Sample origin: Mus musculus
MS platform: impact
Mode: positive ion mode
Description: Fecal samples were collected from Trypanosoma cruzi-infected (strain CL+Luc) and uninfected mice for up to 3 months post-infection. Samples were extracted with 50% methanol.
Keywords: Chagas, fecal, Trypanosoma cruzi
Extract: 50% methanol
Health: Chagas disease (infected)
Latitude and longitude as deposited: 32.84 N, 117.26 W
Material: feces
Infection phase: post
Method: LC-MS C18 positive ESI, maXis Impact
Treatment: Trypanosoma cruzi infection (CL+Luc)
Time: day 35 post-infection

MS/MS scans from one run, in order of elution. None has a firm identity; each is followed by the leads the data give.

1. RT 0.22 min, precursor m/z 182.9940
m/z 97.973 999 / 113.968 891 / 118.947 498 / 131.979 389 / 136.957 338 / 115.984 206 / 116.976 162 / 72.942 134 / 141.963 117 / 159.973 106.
Likely inorganic or metal-containing ion. Estimated probability 0.80.

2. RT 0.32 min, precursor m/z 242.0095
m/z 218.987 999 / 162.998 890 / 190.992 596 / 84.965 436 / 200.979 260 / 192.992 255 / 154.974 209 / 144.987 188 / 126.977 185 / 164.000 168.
Likely inorganic or metal-containing ion. Estimated probability 0.80.

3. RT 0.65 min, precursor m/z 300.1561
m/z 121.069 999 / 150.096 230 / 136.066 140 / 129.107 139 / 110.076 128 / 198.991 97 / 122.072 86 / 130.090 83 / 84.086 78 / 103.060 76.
Formula: undetermined. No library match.
